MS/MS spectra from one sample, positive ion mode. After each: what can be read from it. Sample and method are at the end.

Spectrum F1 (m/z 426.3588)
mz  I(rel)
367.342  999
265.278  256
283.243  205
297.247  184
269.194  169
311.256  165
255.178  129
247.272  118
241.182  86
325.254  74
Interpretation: Tentative composition C25H48NO4+. This scan alone may not settle the call. It comes off at 7.5 min.

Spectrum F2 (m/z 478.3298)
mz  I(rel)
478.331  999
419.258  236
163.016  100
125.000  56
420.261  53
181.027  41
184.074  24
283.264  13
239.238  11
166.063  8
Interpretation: Probably LPC O-16:2, C24H48NO6P, as [M+H]+. Confidence 0.74. It comes off at 7.5 min.
Peak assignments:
- 478.331: C24H49NO6P+ (precursor)
- 419.258: C21H40O6P+
- 283.264: C18H35O2+
- 239.238: C16H31O+
- 184.074: C5H15NO4P+
- 181.027: C5H10O5P+
- 163.016: C5H8O4P+
- 125.000: C2H6O4P+

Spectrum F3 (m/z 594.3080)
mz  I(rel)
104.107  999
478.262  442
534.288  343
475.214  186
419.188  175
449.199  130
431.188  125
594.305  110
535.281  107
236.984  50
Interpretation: Neutral losses: C2H4O2 to 534.288. Low-mass fragments fit 104.107 C5H14NO+. Candidate ion formulas, none certain: C29H49NNaO8S+ (94% of fragment height). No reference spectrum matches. It comes off at 7.7 min.

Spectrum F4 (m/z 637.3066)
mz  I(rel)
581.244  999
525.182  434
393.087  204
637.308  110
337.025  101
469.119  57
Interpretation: Tentative composition C33H51O8P2+. This ion alone may not settle the call. Confidence 0.69. It comes off at 8.2 min.
Peak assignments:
- 637.308: C33H51O8P2+ (precursor)
- 581.244: C29H43O8P2+
- 525.182: C25H35O8P2+
- 469.119: C21H27O8P2+
- 393.087: C15H23O8P2+
- 337.025: C11H15O8P2+

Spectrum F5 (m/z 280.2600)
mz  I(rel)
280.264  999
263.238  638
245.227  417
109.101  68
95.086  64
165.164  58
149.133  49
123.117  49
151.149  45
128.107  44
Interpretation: No confident formula. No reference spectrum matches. It comes off at 8.4 min.

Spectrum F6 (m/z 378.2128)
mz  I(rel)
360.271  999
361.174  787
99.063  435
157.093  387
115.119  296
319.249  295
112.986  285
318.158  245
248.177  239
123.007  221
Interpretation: No confident formula. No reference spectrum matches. It comes off at 8.7 min.

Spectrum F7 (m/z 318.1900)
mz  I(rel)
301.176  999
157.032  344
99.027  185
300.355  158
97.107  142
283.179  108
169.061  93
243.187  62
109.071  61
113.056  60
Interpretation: The ion is C15H28NO6+. This scan alone may not settle the call. Some main peaks are unassigned, so the spectrum may be mixed. It comes off at 9.0 min.

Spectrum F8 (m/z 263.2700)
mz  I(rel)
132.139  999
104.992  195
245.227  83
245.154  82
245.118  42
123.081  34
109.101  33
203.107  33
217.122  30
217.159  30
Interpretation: Tentative composition C14H35N2O2+. Confidence 0.74. It comes off at 9.0 min.
Peak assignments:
- 132.139: C7H18NO+

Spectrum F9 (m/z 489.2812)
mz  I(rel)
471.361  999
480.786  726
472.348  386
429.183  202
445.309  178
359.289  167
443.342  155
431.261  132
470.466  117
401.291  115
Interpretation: Tentative composition C26H42NaO7+. This scan alone may not settle the call. It comes off at 9.7 min.

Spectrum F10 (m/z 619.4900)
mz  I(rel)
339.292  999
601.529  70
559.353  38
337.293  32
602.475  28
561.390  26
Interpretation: Tentative composition C36H68NaO6+. This scan alone may not settle the call. It comes off at 9.9 min.

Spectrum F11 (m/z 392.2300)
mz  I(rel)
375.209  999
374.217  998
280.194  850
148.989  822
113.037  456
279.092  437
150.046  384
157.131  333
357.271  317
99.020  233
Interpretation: No confident formula. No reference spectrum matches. It comes off at 10.9 min.

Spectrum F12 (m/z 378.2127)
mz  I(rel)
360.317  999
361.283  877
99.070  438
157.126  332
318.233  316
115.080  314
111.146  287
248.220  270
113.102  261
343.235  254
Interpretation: No confident formula. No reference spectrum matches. It comes off at 11.3 min.

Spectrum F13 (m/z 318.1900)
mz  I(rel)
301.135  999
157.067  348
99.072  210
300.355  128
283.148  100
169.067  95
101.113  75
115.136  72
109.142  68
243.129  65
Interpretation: The ion is C15H28NO6+. This scan alone may not settle the call. Some main peaks are unassigned, so the spectrum may be mixed. It comes off at 12.5 min.

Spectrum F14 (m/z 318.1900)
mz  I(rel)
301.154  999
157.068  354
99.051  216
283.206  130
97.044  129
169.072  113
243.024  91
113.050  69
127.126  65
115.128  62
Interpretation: The ion is C15H28NO6+. This scan alone may not settle the call. It comes off at 13.3 min.

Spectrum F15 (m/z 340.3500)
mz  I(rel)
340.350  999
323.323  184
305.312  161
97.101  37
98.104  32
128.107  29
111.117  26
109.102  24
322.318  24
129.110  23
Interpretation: Neutral losses: NH3 to 323.323. Low-mass fragments fit 128.107 C7H14NO+, 111.117 C8H15+, 109.102 C8H13+, 97.101 C7H13+. No confident formula. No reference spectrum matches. It comes off at 14.0 min.

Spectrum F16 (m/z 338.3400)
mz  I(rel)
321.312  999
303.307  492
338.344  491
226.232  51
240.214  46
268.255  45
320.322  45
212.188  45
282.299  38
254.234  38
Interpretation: The ion is C22H44NO+. This scan alone may not settle the call. It comes off at 14.6 min.

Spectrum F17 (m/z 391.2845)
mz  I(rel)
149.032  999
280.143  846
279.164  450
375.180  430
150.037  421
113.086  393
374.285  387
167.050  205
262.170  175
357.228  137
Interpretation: Tentative composition C24H39O4+. This scan alone may not settle the call. Some main peaks are unassigned, so the spectrum may be mixed. It comes off at 15.1 min.

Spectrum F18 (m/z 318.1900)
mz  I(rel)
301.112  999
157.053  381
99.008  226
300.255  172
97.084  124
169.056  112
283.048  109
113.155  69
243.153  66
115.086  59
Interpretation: The ion is C15H28NO6+. This scan alone may not settle the call. Some main peaks are unassigned, so the spectrum may be mixed. It comes off at 15.1 min.

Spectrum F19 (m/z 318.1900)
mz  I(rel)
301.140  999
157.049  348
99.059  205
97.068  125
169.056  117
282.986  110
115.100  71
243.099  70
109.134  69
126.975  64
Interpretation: The ion is C15H28NO6+. This scan alone may not settle the call. Some main peaks are unassigned, so the spectrum may be mixed. It comes off at 15.9 min.

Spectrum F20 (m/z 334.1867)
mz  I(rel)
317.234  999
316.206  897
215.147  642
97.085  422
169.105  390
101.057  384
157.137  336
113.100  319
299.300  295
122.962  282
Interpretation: No confident formula. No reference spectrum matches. It comes off at 16.4 min.

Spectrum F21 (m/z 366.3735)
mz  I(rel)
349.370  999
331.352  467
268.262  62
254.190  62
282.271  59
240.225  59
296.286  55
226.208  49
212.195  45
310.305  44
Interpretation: Tentative composition C24H48NO+. Confidence 0.68. It comes off at 16.6 min.
Peak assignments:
- 268.262: C17H34NO+

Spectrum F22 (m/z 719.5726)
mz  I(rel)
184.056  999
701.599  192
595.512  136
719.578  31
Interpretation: Tentative composition C39H80N2O7P+. This scan alone may not settle the call. It comes off at 17.5 min.

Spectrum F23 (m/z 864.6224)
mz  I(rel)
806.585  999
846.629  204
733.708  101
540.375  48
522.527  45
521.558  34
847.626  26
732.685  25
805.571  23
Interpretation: Tentative composition C46H88NO13+. The selected precursor is its M+2 isotope peak. It comes off at 18.4 min.

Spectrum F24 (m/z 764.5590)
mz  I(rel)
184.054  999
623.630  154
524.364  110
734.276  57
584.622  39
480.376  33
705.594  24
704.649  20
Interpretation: Tentative composition C44H79NO7P+. It comes off at 18.4 min.

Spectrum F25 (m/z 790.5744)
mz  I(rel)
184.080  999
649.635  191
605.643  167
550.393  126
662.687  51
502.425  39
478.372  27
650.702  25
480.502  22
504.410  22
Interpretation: Tentative composition C46H81NO7P+. This scan alone may not settle the call. Some main peaks are unassigned, so the spectrum may be mixed. It comes off at 19.2 min.

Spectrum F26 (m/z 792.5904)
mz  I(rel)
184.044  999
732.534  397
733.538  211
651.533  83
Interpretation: Tentative composition C46H83NO7P+. This scan alone may not settle the call. Confidence 0.79. It comes off at 19.5 min.
Peak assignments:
- 733.538: C43H76NO6P+•
- 732.534: C43H75NO6P+

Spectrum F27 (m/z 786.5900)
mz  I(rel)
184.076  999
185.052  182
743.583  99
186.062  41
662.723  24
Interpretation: Tentative composition C44H83NO8P+. The selected precursor is its M+2 isotope peak. Confidence 0.51. It comes off at 19.9 min.

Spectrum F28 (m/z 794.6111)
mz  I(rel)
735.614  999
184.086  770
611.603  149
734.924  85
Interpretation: Tentative composition C46H85NO7P+. This scan alone may not settle the call. It comes off at 20.0 min.

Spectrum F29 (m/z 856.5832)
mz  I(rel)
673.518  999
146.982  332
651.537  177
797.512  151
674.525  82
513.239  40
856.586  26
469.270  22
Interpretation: Tentatively the lipid PC 40:6 (C48H84NO8P, [M+Na]+). Confidence 0.61. It comes off at 20.2 min.
Peak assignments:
- 856.586: C48H84NNaO8P+ (precursor)
- 797.512: C45H75NaO8P+
- 513.239: C27H39NaO6P+
- 146.982: C2H5NaO4P+

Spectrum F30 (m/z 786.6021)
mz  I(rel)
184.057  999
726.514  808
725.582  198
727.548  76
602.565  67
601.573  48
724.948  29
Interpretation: Tentative composition C44H85NO8P+. It comes off at 20.5 min.

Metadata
Instrument: LTQ Velos ETD
Study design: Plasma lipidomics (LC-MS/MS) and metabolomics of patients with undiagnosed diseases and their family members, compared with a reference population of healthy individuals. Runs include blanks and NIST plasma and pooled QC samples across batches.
Method: LC-MS/MS lipidomics, positive mode
Run type: pooled QC
Dataset: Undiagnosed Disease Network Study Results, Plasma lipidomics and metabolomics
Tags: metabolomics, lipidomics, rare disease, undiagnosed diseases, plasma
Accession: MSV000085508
